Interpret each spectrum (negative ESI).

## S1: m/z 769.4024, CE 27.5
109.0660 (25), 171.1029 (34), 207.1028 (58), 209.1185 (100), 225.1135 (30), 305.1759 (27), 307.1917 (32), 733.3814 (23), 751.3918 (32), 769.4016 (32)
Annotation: Precursor loses H2O to 751.3918, 2 H2O to 733.3814. Small ions: 171.1029 C9H15O3-, 109.0660 C7H9O-. No formula scored well. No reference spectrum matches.

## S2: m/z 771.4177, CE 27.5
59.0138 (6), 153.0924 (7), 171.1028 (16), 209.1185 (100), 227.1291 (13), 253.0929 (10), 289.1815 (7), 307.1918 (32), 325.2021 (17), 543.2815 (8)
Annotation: Small ions: 171.1028 C9H15O3-, 59.0138 C2H3O2-. No formula scored well. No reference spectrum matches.

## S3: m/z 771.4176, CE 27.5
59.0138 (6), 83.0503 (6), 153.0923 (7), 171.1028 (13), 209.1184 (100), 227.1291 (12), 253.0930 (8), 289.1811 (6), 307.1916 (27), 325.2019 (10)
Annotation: Small ions: 171.1028 C9H15O3-, 83.0503 C5H7O-, 59.0138 C2H3O2-. No formula scored well. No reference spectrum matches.

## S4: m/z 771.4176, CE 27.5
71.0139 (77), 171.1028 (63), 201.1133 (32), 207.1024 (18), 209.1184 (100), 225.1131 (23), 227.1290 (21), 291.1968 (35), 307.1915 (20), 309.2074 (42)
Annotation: Ion formula probably C39H63O15-. (p = 0.59).
Peaks: m/z 309.2074 C18H29O4-; m/z 307.1915 C18H27O4-; m/z 291.1968 C18H27O3-; m/z 227.1290 C12H19O4-; m/z 225.1131 C12H17O4-; m/z 209.1184 C12H17O3-; m/z 207.1024 C12H15O3-; m/z 201.1133 C10H17O4-; m/z 171.1028 C9H15O3-; m/z 71.0139 C3H3O2-

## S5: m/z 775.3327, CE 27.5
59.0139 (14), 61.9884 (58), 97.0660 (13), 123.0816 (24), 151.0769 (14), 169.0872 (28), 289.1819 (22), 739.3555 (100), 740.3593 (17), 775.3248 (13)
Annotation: Precursor loses HCl to 739.3555. Small ions: 151.0769 C9H11O2-, 123.0816 C8H11O-, 97.0660 C6H9O-, 59.0139 C2H3O2-. No formula scored well. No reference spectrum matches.

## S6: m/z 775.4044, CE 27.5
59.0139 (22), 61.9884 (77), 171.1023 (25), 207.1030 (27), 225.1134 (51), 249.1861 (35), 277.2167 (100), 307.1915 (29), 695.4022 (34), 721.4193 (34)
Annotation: Small ions: 59.0139 C2H3O2-. No formula scored well. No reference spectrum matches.

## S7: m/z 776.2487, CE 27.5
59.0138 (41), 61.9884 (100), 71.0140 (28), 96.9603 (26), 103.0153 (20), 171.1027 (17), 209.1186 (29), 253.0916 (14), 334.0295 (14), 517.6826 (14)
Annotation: Ion formula probably C39H42N3O12S-. (p = 0.58).
Peaks: m/z 209.1186 C12H17O3-; m/z 171.1027 C9H15O3-; m/z 103.0153 C2H3N2O3-; m/z 96.9603 HO4S-; m/z 71.0140 C3H3O2-; m/z 59.0138 C2H3O2-

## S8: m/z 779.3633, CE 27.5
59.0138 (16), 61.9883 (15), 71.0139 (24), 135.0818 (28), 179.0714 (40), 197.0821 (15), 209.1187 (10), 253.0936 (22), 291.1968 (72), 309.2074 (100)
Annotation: Small ions: 135.0818 C9H11O-, 71.0139 C3H3O2-, 59.0138 C2H3O2-. No formula scored well. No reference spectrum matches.

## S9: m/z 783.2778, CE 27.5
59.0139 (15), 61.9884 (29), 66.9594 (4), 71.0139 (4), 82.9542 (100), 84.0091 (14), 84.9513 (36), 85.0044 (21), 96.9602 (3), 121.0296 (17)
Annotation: Small ions: 84.0091 C3H2NO2-, 59.0139 C2H3O2-. No formula scored well. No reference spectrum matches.

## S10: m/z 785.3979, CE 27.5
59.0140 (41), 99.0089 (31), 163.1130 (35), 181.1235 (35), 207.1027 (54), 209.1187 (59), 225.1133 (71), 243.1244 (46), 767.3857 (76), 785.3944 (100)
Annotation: Small ions: 163.1130 C11H15O-, 99.0089 C4H3O3-, 59.0140 C2H3O2-. No formula scored well. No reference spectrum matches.

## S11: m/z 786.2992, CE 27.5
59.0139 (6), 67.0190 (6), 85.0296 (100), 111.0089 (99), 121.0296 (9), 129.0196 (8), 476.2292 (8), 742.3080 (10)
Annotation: Ion formula probably C39H48NO16-. (p = 0.61).
Peaks: m/z 742.3080 C38H48NO14- loss of CO2; m/z 476.2292 C25H34NO8-; m/z 129.0196 C5H5O4-; m/z 121.0296 C7H5O2-; m/z 111.0089 C5H3O3-; m/z 85.0296 C4H5O2-; m/z 67.0190 C4H3O-; m/z 59.0139 C2H3O2-

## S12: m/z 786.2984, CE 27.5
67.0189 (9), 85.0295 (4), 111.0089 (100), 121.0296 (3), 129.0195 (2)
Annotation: Ion formula probably C39H48NO16-. (p = 0.61).
Peaks: m/z 111.0089 C5H3O3-; m/z 85.0295 C4H5O2-; m/z 67.0189 C4H3O-

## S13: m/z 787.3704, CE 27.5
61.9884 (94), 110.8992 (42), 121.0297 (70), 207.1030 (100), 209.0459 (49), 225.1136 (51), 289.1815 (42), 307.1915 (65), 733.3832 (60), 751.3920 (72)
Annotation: No formula scored well. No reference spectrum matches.

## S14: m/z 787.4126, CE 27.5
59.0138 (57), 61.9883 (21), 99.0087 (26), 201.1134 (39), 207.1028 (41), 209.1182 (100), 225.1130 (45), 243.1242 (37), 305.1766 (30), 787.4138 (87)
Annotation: Small ions: 99.0087 C4H3O3-, 59.0138 C2H3O2-. No formula scored well. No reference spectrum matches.

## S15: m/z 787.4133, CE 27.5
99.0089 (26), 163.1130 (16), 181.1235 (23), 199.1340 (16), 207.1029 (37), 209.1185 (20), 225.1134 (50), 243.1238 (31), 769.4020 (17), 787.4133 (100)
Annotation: Precursor loses H2O to 769.4020. Small ions: 163.1130 C11H15O-, 99.0089 C4H3O3-. No formula scored well. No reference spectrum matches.

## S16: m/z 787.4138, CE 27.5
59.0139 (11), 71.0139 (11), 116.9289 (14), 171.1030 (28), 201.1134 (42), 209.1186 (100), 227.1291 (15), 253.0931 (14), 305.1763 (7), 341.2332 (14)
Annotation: Small ions: 171.1030 C9H15O3-, 71.0139 C3H3O2-, 59.0139 C2H3O2-. No formula scored well. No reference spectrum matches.

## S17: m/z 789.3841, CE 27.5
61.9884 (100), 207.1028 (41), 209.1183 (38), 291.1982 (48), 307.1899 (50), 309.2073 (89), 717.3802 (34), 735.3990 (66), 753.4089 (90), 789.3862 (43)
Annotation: Precursor loses HCl to 753.4089. No formula scored well. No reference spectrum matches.

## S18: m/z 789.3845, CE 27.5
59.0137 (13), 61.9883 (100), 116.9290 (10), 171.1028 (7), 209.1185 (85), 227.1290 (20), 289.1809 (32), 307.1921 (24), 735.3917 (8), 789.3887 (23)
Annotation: Small ions: 171.1028 C9H15O3-, 59.0137 C2H3O2-. No formula scored well. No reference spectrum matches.

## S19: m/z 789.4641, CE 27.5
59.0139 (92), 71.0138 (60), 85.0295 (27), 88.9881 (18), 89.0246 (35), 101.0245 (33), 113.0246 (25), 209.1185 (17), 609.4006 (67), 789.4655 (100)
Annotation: Precursor loses C6H12O6 to 609.4006. Small ions: 113.0246 C5H5O3-, 101.0245 C4H5O3-, 89.0246 C3H5O3-, 85.0295 C4H5O2-, 71.0138 C3H3O2-, 59.0139 C2H3O2-. No formula scored well. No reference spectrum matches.

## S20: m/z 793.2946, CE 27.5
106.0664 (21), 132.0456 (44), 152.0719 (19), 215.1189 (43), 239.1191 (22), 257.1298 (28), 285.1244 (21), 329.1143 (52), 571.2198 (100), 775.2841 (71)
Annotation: Precursor loses H2O to 775.2841. Small ions: 152.0719 C8H10NO2-, 106.0664 C7H8N-. No formula scored well. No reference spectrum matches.

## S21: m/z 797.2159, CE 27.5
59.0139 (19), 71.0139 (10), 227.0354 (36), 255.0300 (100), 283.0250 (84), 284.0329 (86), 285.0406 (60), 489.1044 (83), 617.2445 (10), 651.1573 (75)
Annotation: [M-H]- of C35H42O21; a weak lead is CC(=O)OCC1OC(Oc2cc(O)c3c(=O)c(OC4OC(C)C(O)C(O)C4OC4OC(CO)C(O)C(O)C4O)c(-c4ccc(O)cc4)oc3c2)C(O)C(O)C1O or something close to it. (p = 0.52).
Peaks: m/z 651.1573 C29H31O17-; m/z 489.1044 C23H21O12-; m/z 285.0406 C15H9O6-; m/z 284.0329 C15H8O6-•; m/z 227.0354 C13H7O4-; m/z 71.0139 C3H3O2-; m/z 59.0139 C2H3O2-

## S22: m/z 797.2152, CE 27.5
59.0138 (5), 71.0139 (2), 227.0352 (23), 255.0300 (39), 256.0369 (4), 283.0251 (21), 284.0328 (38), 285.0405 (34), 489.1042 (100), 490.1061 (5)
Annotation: [M-H]- of C35H42O21; a weak lead is CC(=O)OCC1OC(Oc2cc(O)c3c(=O)c(OC4OC(C)C(O)C(O)C4OC4OC(CO)C(O)C(O)C4O)c(-c4ccc(O)cc4)oc3c2)C(O)C(O)C1O or something close to it. Likely class: Flavonoids. (p = 0.52).
Peaks: m/z 489.1042 C23H21O12-; m/z 285.0405 C15H9O6-; m/z 284.0328 C15H8O6-•; m/z 227.0352 C13H7O4-; m/z 59.0138 C2H3O2-

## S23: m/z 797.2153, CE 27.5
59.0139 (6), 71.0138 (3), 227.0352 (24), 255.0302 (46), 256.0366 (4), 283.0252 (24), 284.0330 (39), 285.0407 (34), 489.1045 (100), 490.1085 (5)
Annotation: [M-H]- of C35H42O21; a weak lead is CC(=O)OCC1OC(Oc2cc(O)c3c(=O)c(OC4OC(C)C(O)C(O)C4OC4OC(CO)C(O)C(O)C4O)c(-c4ccc(O)cc4)oc3c2)C(O)C(O)C1O or something close to it. Likely class: Flavonoids. (p = 0.52).
Peaks: m/z 489.1045 C23H21O12-; m/z 285.0407 C15H9O6-; m/z 284.0330 C15H8O6-•; m/z 227.0352 C13H7O4-; m/z 59.0139 C2H3O2-

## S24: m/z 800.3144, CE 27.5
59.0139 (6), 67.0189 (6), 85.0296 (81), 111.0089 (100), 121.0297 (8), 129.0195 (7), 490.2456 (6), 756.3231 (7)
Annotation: Small ions: 111.0089 C5H3O3-, 85.0296 C4H5O2-, 67.0189 C4H3O-, 59.0139 C2H3O2-. No formula scored well. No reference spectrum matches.

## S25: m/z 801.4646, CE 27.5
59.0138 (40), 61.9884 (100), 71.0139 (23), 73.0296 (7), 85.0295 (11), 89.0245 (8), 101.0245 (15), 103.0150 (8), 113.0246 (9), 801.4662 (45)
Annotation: The ion is C41H69O15-.

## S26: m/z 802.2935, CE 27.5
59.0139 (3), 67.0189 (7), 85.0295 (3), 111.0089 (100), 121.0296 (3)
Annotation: Small ions: 111.0089 C5H3O3-, 67.0189 C4H3O-. No formula scored well. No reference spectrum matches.

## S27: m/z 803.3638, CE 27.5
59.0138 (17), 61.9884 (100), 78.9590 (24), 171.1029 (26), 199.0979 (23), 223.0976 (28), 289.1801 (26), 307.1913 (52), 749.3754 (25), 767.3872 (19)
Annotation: Precursor loses HCl to 767.3872. Small ions: 171.1029 C9H15O3-, 59.0138 C2H3O2-. No formula scored well. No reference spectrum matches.

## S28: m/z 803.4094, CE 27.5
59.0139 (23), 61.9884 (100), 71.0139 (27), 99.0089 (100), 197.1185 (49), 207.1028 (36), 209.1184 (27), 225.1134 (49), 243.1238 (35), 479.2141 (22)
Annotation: Small ions: 99.0089 C4H3O3-, 71.0139 C3H3O2-, 59.0139 C2H3O2-. No formula scored well. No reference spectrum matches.

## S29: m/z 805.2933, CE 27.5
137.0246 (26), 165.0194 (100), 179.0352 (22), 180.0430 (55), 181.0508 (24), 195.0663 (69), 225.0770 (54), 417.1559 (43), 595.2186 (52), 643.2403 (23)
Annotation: [M-H]- of C39H50O18; a weak lead is COc1cc(C(O)C(CO)Oc2c(OC)cc(C3OCC4C(c5cc(OC)c(OC6OC(CO)C(O)C(O)C6O)c(OC)c5)OCC34)cc2OC)cc(OC)c1O or something close to it. Likely class: Lignan glycosides. (p = 0.52).
Peaks: m/z 643.2403 C33H39O13-; m/z 595.2186 C32H35O11-; m/z 417.1559 C22H25O8-; m/z 225.0770 C11H13O5-; m/z 195.0663 C10H11O4-; m/z 181.0508 C9H9O4-; m/z 180.0430 C9H8O4-•; m/z 179.0352 C9H7O4-; m/z 165.0194 C8H5O4-; m/z 137.0246 C7H5O3-

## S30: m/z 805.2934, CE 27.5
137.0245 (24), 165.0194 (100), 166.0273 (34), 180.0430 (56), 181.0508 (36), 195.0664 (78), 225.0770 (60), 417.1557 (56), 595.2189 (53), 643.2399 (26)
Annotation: [M-H]- of C39H50O18; a weak lead is COc1cc(C(O)C(CO)Oc2c(OC)cc(C3OCC4C(c5cc(OC)c(OC6OC(CO)C(O)C(O)C6O)c(OC)c5)OCC34)cc2OC)cc(OC)c1O or something close to it. Likely class: Lignan glycosides. (p = 0.52).
Peaks: m/z 643.2399 C33H39O13-; m/z 595.2189 C32H35O11-; m/z 417.1557 C22H25O8-; m/z 225.0770 C11H13O5-; m/z 195.0664 C10H11O4-; m/z 181.0508 C9H9O4-; m/z 180.0430 C9H8O4-•; m/z 166.0273 C8H6O4-•; m/z 165.0194 C8H5O4-; m/z 137.0245 C7H5O3-

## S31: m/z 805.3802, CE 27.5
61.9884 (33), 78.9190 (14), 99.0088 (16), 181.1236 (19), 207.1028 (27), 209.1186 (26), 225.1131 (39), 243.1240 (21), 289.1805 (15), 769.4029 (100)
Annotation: Precursor loses HCl to 769.4029. Small ions: 99.0088 C4H3O3-. No formula scored well. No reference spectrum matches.

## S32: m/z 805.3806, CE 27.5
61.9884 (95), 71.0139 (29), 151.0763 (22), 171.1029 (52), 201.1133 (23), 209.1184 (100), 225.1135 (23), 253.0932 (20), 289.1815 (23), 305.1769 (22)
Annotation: Small ions: 171.1029 C9H15O3-, 71.0139 C3H3O2-. No formula scored well. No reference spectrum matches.

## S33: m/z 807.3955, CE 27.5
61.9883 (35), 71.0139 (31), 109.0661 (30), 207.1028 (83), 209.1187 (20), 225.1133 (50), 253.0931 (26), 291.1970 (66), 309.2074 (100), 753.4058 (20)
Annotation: Small ions: 109.0661 C7H9O-, 71.0139 C3H3O2-. No formula scored well. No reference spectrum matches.

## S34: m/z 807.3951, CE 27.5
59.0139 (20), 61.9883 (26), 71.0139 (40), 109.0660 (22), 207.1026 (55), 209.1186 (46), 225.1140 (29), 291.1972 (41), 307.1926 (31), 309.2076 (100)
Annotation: Small ions: 109.0660 C7H9O-, 71.0139 C3H3O2-, 59.0139 C2H3O2-. No formula scored well. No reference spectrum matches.

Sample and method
Source given for the study: Aconitum carmichaelii
Instrument: Q Exactive
Project: Reference metabolome of Aconitum carmichaelii, several tissues, redundant spectra removed
